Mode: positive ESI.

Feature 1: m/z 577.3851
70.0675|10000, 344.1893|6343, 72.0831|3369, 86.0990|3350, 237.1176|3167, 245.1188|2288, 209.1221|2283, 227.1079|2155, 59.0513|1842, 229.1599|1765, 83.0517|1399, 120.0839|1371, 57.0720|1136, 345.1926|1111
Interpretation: Tentative composition C32H53N2O7+. This spectrum alone may not be enough to confirm it. Much of the strong signal is not assigned to this ion. tR 14.0 min.

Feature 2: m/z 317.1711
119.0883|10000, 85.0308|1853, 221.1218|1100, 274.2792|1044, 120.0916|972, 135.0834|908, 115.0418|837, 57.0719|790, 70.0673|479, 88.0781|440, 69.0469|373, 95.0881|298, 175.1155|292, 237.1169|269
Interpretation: Tentative composition C14H25N2O6+. This spectrum alone may not be enough to confirm it. Much of the strong signal is not assigned to this ion. tR 14.0 min.

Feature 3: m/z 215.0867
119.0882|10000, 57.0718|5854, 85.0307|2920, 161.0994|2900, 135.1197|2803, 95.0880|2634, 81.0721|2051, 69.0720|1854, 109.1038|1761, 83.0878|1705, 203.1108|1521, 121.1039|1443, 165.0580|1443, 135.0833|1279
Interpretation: Precursor loses HPO3 to 135.1197. tR 14.2 min.

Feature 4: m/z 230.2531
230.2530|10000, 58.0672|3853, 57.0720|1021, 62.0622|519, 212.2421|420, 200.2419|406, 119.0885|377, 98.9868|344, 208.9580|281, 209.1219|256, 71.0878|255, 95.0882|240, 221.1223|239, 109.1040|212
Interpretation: Precursor loses H2O to 212.2421, CH2O to 200.2419. tR 14.5 min.

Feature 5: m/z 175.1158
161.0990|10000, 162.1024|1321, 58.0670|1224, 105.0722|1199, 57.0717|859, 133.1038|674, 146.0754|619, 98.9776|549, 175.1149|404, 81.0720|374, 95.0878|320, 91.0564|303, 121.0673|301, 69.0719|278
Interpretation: Tentative composition C9H19OS+. This spectrum alone may not be enough to confirm it. tR 14.5 min.

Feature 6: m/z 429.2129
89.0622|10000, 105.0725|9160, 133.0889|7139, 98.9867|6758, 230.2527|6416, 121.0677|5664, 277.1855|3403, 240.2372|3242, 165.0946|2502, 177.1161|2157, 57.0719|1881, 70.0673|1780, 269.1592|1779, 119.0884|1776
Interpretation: Tentative composition C21H33O9+. Much of the strong signal is not assigned to this ion. tR 14.5 min.

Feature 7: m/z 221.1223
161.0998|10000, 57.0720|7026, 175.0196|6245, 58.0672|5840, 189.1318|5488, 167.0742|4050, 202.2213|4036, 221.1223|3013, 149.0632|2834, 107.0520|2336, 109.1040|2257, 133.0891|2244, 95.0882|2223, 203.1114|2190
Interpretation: Precursor loses H2O to 203.1114. tR 14.6 min.

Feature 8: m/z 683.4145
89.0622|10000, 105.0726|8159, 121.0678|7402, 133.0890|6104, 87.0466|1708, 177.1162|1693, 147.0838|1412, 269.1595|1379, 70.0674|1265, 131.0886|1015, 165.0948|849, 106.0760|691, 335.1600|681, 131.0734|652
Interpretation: Tentative composition C36H55N6O7+. This spectrum alone may not be enough to confirm it. Much of the strong signal is not assigned to this ion. tR 14.7 min.

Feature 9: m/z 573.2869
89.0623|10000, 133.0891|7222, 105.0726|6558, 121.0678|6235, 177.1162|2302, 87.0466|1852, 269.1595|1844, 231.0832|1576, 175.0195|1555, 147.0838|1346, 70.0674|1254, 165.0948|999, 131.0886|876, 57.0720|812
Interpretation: Tentative composition C30H46NaO7S+. Much of the strong signal is not assigned to this ion. tR 14.7 min.

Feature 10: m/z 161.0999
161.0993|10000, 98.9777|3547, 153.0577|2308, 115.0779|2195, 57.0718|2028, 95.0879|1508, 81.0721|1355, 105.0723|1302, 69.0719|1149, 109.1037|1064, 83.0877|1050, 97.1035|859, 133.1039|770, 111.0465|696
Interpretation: Tentative composition C8H17OS+. This spectrum alone may not be enough to confirm it. tR 14.9 min.

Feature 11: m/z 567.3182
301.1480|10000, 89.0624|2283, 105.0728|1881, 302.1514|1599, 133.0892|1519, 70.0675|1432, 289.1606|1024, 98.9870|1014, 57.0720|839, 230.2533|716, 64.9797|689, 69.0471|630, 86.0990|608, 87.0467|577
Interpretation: Tentative composition C25H52NaO10S+. This spectrum alone may not be enough to confirm it. tR 15.1 min.
Annotated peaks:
301.1480 = C15H25O4S+
105.0728 = C5H13S+
98.9870 = C2H4NaOS+
Ranked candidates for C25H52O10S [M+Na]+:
CCCCCCCCCCCCCOCCOCCOCCOCCOCCOCCOS(=O)(=O)O, p=34%
something else, p=66%

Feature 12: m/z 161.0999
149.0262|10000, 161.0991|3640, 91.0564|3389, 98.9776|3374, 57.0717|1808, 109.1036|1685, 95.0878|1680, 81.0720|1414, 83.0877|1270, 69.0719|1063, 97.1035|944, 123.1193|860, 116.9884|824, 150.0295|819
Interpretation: Tentative composition C8H17OS+. This spectrum alone may not be enough to confirm it. Much of the strong signal is not assigned to this ion. tR 15.3 min.

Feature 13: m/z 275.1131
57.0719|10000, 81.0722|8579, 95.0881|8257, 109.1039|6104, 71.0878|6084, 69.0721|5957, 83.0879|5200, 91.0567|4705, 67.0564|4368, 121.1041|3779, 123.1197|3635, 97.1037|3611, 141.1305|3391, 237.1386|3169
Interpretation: The ion is C12H19O7+. Another ion of the same compound would help confirm this. Much of the strong signal is not assigned to this ion. tR 15.4 min.

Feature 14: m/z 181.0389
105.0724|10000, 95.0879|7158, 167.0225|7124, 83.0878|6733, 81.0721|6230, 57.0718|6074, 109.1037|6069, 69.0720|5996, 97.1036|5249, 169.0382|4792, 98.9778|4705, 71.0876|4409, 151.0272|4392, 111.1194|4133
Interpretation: Precursor loses CH2O to 151.0272. tR 16.0 min.

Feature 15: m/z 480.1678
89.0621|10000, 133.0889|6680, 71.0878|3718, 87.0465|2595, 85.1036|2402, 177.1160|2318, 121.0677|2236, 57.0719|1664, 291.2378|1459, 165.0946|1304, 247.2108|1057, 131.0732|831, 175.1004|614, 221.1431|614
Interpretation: Tentative composition C27H22N5O4+. Much of the strong signal is not assigned to this ion. tR 16.3 min.

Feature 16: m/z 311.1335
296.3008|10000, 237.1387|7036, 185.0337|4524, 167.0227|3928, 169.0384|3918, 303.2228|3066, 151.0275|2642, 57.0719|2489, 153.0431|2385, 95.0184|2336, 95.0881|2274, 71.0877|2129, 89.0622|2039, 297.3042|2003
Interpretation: Tentative composition C11H20N4NaO5+. This spectrum alone may not be enough to confirm it. Much of the strong signal is not assigned to this ion. tR 16.4 min.

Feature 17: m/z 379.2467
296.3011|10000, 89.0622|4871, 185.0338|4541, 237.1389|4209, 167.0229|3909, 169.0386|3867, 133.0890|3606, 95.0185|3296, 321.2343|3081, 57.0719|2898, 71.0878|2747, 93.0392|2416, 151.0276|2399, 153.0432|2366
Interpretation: Tentative composition C20H36NaO5+. Another ion of the same compound would help confirm this. Much of the strong signal is not assigned to this ion. tR 16.4 min.

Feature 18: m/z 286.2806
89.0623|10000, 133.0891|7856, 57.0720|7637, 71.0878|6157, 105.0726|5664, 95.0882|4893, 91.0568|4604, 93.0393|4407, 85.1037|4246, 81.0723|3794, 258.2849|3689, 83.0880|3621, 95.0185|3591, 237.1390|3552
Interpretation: Precursor loses CO to 258.2849. tR 16.6 min.

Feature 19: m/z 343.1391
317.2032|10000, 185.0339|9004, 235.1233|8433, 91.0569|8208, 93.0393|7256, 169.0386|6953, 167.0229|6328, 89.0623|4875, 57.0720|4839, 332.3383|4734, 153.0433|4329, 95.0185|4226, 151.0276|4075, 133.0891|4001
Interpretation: Tentative composition C16H23O8+. Much of the strong signal is not assigned to this ion. tR 16.7 min.

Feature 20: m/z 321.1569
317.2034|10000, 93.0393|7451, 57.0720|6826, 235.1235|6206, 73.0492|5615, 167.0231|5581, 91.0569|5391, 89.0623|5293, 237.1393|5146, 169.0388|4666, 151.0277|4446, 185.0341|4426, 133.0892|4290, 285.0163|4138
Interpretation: Tentative composition C15H21N4O4+. This spectrum alone may not be enough to confirm it. Much of the strong signal is not assigned to this ion. tR 16.7 min.

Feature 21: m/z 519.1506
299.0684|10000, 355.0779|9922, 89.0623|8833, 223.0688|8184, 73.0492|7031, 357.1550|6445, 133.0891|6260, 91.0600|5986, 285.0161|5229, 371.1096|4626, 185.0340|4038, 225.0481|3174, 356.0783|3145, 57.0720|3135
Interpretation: Likely calcium adduct ion: CaC16H34N3O11Cl+. tR 16.8 min.

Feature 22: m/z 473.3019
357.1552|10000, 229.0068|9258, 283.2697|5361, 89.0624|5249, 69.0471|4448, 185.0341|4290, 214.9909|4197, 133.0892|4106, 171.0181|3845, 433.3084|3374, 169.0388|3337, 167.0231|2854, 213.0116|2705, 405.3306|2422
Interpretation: Tentative composition C23H47NaO6P+. tR 17.2 min.

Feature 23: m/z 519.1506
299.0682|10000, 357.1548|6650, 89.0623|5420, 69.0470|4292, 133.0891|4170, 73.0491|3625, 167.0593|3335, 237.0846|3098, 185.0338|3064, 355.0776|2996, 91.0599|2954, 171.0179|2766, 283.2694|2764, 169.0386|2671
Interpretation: Likely calcium adduct ion: CaC16H34N3O11Cl+. tR 17.3 min.

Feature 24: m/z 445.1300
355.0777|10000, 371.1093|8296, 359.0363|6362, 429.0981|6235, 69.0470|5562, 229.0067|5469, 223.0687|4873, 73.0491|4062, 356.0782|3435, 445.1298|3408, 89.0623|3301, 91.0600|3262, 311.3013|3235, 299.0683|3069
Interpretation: Reads as metal adduct ion. tR 17.4 min.

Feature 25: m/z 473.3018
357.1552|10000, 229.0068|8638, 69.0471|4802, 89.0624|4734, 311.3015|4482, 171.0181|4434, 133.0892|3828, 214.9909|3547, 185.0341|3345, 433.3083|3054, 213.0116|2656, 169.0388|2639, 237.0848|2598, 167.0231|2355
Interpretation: Tentative composition C23H47NaO6P+. tR 17.6 min.

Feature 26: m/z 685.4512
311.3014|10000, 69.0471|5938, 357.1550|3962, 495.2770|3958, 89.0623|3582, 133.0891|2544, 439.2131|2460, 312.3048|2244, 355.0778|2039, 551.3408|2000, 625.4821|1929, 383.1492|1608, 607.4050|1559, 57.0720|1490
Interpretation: Tentative composition C33H61N6O9+. This spectrum alone may not be enough to confirm it. tR 17.7 min.

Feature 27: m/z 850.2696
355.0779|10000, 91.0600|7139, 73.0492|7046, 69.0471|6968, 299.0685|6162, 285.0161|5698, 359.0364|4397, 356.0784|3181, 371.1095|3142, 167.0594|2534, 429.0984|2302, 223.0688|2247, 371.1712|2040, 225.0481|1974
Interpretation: Reads as siloxane background ion. tR 18.1 min.

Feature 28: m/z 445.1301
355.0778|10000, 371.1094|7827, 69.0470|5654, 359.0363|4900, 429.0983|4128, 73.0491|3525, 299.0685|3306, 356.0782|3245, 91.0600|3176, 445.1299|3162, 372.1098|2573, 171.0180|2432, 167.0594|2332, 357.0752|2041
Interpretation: Reads as metal adduct ion. tR 18.1 min.

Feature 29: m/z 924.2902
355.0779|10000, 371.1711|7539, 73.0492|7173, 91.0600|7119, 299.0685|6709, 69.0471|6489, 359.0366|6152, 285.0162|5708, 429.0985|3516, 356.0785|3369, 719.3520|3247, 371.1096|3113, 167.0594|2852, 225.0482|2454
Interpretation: Reads as siloxane background ion. tR 18.6 min.

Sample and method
Species: Buttiauxella noackiae
Acquired on: Q Exactive
Preparation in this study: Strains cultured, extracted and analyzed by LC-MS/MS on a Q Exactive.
Strain: NSW 11
Project: Tiny Earth JGI strains Batch 1
